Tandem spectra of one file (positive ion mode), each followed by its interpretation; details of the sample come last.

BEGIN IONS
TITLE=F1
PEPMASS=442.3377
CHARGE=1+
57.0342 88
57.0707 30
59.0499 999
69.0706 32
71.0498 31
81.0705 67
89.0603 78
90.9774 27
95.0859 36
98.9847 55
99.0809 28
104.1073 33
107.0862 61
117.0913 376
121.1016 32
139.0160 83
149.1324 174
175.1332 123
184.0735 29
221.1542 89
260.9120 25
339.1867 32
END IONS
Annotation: [M+NH4]+ of C21H44O8; probably PPG (7), CC(O)COC(C)COC(C)COC(C)COC(C)COC(C)COC(C)CO or a near isomer. RT = 1029 s.
Ranked candidates for C21H44O8 [M+NH4]+: PPG (7), CC(O)COC(C)COC(C)COC(C)COC(C)COC(C)COC(C)CO (0.33) | CC(O)COCC(C)OCC(C)OCC(C)OCC(C)OCC(C)OCC(C)O (0.06) | other (0.61)
Peak formulas, by exact mass: 57.0342 C3H5O+ | 59.0499 C3H7O+ | 81.0705 C6H9+ | 89.0603 C4H9O2+ | 107.0862 C8H11+ | 117.0913 C6H13O2+ | 149.1324 C11H17+ | 175.1332 C9H19O3+ | 221.1542 C14H21O2+

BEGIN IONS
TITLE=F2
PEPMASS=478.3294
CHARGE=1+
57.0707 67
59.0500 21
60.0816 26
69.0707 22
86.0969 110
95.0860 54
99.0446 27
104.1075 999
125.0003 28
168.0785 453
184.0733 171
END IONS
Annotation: Probably LPC O-16:2, C24H48NO6P, as [M+H]+. RT = 1047 s.
Peak formulas, by exact mass: 57.0707 C4H9+ | 86.0969 C5H12N+ | 95.0860 C7H11+ | 104.1075 C5H14NO+ | 168.0785 C5H15NO3P+ | 184.0733 C5H15NO4P+

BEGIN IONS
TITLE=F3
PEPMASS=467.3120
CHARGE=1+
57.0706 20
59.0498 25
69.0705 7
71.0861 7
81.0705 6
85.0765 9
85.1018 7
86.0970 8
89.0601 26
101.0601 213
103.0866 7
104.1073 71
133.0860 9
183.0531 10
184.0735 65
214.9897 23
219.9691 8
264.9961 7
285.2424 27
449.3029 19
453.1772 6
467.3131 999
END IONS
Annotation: Low-mass fragments fit 104.1073 C5H14NO+, 101.0601 C5H9O2+, 89.0601 C4H9O2+, 59.0498 C3H7O+, 57.0706 C4H9+. RT = 1023 s

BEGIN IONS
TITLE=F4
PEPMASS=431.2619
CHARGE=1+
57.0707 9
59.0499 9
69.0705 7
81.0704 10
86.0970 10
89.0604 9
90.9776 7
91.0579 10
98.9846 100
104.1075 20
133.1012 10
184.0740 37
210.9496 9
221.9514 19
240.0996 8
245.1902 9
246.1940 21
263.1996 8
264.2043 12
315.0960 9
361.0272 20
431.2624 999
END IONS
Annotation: Low-mass fragments fit 133.1012 C10H13+, 104.1075 C5H14NO+, 89.0604 C4H9O2+, 86.0970 C5H12N+, 81.0704 C6H9+, 69.0705 C5H9+, 59.0499 C3H7O+. RT = 1029 s

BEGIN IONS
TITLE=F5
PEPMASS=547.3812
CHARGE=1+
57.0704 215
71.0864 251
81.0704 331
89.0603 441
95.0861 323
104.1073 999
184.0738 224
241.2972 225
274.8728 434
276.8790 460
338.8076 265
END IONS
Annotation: Low-mass fragments fit 104.1073 C5H14NO+, 95.0861 C7H11+, 89.0603 C4H9O2+, 81.0704 C6H9+, 57.0704 C4H9+. RT = 1034 s

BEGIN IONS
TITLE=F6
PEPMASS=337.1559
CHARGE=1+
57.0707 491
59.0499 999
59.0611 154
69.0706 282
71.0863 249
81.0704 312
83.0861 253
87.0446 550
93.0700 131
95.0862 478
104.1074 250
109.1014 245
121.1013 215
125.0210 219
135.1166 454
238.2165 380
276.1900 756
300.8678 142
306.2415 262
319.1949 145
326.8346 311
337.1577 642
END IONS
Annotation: Low-mass fragments fit 121.1013 C9H13+, 109.1014 C8H13+, 104.1074 C5H14NO+, 95.0862 C7H11+, 93.0700 C7H9+, 87.0446 C4H7O2+, 83.0861 C6H11+, 81.0704 C6H9+, 71.0863 C5H11+, 69.0706 C5H9+, 59.0611 C2H7N2+. RT = 1039 s

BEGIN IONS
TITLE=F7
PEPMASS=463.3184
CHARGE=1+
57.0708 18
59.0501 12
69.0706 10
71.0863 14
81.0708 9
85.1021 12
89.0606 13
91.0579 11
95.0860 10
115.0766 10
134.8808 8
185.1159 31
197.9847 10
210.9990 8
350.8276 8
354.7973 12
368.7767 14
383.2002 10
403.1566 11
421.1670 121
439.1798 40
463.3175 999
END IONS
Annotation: Low-mass fragments fit 95.0860 C7H11+, 89.0606 C4H9O2+, 69.0706 C5H9+. RT = 1041 s

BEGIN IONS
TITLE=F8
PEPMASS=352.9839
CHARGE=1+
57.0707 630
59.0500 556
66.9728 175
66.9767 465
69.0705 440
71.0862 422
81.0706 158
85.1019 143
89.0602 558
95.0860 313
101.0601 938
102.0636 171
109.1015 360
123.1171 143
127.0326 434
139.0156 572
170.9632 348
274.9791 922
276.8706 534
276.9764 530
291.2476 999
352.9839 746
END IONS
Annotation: Low-mass fragments fit 123.1171 C9H15+, 109.1015 C8H13+, 101.0601 C5H9O2+, 95.0860 C7H11+, 89.0602 C4H9O2+, 85.1019 C6H13+, 81.0706 C6H9+, 71.0862 C5H11+, 69.0705 C5H9+. RT = 1053 s

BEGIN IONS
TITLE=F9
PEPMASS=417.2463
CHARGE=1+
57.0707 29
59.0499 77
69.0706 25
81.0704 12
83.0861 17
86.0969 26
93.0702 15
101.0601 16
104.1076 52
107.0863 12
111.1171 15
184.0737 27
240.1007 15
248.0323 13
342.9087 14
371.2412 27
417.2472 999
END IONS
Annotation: Mass differences fit CH2O2 to 371.2412. Low-mass fragments fit 111.1171 C8H15+, 107.0863 C8H11+, 104.1076 C5H14NO+, 101.0601 C5H9O2+, 93.0702 C7H9+, 86.0969 C5H12N+, 83.0861 C6H11+, 81.0704 C6H9+, 69.0706 C5H9+, 59.0499 C3H7O+. RT = 1024 s

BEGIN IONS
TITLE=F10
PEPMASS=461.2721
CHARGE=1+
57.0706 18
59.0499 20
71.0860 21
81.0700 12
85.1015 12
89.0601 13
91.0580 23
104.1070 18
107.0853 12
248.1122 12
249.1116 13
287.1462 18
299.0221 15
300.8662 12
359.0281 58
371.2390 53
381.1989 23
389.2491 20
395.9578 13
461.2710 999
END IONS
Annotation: Best ion formula, uncertain: C21H42NaO9+. A better scan would help confirm this. RT = 1040 s

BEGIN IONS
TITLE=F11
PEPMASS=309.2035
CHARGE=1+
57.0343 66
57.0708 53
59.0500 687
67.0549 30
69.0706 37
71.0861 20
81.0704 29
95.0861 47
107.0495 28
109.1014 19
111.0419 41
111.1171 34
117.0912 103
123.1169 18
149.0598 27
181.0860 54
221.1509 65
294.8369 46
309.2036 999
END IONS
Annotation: Ion C16H30NaO4+, likely [M+Na]+ of C16H30O4; structure open. RT = 1043 s.
Ranked candidates for C16H30O4 [M+Na]+: 3-butanoyloxydodecanoic acid, CCCCCCCCCC(CC(=O)O)OC(=O)CCC (0.15) | CCCCCCCCCCC(OC(=O)CCC)C(=O)O (in silico) (0.03) | other (0.82)
Peak formulas, by exact mass: 57.0343 C3H5O+ | 57.0708 C4H9+ | 59.0500 C3H7O+ | 67.0549 C5H7+ | 69.0706 C5H9+ | 81.0704 C6H9+ | 95.0861 C7H11+ | 107.0495 C7H7O+ | 111.0419 C4H8NaO2+ | 111.1171 C8H15+ | 117.0912 C6H13O2+ | 221.1509 C12H22NaO2+ loss of C4H8O2 | 309.2036 C16H30NaO4+ precursor

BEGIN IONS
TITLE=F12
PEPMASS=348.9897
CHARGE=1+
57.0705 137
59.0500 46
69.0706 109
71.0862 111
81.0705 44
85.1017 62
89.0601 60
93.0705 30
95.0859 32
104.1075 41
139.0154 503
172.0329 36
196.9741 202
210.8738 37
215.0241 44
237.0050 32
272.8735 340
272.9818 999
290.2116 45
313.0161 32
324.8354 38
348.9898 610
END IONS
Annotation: The ion is C9H18Cl3NaO4P+. RT = 1037 s

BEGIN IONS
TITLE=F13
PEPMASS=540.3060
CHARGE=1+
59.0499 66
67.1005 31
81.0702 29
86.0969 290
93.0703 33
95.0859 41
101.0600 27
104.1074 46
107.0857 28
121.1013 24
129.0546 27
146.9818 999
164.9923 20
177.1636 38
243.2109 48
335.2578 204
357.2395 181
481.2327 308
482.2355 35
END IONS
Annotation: A weak lead: LPC 18:3, C26H48NO7P, [M+Na]+. RT = 1036 s.
Peak formulas, by exact mass: 59.0499 C3H7O+ | 86.0969 C5H12N+ | 95.0859 C7H11+ | 104.1074 C5H14NO+ | 146.9818 C2H5NaO4P+ | 243.2109 C18H27+ | 481.2327 C23H39NaO7P+ loss of C3H9N

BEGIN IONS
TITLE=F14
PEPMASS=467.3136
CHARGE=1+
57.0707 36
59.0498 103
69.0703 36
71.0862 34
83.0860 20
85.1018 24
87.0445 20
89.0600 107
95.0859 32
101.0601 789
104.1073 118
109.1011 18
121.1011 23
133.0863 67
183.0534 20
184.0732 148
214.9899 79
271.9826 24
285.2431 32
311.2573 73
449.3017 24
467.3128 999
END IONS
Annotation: Low-mass fragments fit 133.0863 C6H13O3+, 104.1073 C5H14NO+, 101.0601 C5H9O2+, 89.0600 C4H9O2+, 59.0498 C3H7O+. RT = 1053 s

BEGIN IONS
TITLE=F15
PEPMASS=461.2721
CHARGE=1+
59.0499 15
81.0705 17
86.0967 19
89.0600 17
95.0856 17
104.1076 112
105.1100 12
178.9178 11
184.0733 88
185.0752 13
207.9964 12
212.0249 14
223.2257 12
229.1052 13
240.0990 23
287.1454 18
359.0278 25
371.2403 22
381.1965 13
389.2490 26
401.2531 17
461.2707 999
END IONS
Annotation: Reads as siloxane background ion. A better scan would help confirm this. RT = 1017 s

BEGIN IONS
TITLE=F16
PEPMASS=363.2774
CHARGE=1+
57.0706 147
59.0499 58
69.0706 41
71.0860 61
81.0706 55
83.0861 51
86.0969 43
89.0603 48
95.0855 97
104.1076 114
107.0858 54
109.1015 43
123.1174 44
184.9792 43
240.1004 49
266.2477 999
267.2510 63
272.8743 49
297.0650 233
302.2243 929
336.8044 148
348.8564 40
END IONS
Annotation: Low-mass fragments fit 107.0858 C8H11+, 104.1076 C5H14NO+, 95.0855 C7H11+, 83.0861 C6H11+, 81.0706 C6H9+, 71.0860 C5H11+, 57.0706 C4H9+. RT = 1022 s

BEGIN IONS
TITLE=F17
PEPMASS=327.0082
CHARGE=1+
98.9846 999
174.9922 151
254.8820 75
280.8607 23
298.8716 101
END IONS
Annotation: Best ion formula, uncertain: C9H19Cl3O4P+. RT = 1032 s

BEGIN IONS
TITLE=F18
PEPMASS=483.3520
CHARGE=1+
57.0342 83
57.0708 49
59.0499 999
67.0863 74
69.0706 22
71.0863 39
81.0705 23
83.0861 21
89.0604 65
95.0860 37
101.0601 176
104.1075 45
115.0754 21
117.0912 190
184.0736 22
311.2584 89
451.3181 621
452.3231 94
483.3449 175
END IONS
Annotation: Best ion formula, uncertain: C24H51O9+. RT = 1048 s.
Ranked candidates for C24H50O9 [M+H]+: PPG (8), CC(O)COC(C)COC(C)COC(C)COC(C)COC(C)COC(C)COC(C)CO (0.22) | other (0.78)
Peak formulas, by exact mass: 57.0342 C3H5O+ | 57.0708 C4H9+ | 59.0499 C3H7O+ | 89.0604 C4H9O2+ | 101.0601 C5H9O2+ | 117.0912 C6H13O2+

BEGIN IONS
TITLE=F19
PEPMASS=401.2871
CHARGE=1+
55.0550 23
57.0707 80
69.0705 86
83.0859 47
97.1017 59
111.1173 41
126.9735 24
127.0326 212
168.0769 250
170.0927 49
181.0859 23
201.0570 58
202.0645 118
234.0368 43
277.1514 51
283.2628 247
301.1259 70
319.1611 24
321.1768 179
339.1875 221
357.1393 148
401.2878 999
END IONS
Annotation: Low-mass fragments fit 170.0927 C7H12N3O2+, 168.0769 C7H10N3O2+, 111.1173 C8H15+, 97.1017 C7H13+, 83.0859 C6H11+, 69.0705 C5H9+, 55.0550 C4H7+. RT = 1052 s

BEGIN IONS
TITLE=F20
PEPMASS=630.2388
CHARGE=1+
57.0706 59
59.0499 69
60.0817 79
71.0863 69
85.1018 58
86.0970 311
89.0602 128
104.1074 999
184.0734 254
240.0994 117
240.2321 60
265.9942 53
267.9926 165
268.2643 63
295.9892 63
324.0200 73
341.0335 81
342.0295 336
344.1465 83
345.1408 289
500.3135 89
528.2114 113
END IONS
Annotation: Low-mass fragments fit 104.1074 C5H14NO+, 89.0602 C4H9O2+, 86.0970 C5H12N+, 85.1018 C6H13+, 71.0863 C5H11+, 57.0706 C4H9+. RT = 1023 s

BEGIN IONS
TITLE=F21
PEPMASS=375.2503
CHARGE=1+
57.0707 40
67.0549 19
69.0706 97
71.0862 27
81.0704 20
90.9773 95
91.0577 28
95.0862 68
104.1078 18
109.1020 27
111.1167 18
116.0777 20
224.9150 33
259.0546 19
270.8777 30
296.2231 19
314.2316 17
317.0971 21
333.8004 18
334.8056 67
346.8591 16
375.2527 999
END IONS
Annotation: Low-mass fragments fit 111.1167 C8H15+, 109.1020 C8H13+, 104.1078 C5H14NO+, 95.0862 C7H11+, 81.0704 C6H9+, 71.0862 C5H11+, 69.0706 C5H9+, 67.0549 C5H7+. RT = 1048 s

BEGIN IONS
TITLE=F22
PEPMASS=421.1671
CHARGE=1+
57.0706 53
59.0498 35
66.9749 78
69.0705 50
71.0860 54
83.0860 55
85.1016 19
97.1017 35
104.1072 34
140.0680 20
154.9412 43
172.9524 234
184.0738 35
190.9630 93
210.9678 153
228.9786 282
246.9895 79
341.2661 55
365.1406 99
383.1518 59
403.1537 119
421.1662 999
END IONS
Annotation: Low-mass fragments fit 104.1072 C5H14NO+, 97.1017 C7H13+, 85.1016 C6H13+, 83.0860 C6H11+, 71.0860 C5H11+, 69.0705 C5H9+, 59.0498 C3H7O+, 57.0706 C4H9+. RT = 1025 s

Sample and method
Species: Bathymodiolus azoricus
MS platform: Q Exactive
Preparation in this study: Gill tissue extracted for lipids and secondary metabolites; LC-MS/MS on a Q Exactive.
Material: gill tissue
Data set: Bathymodiolus comp
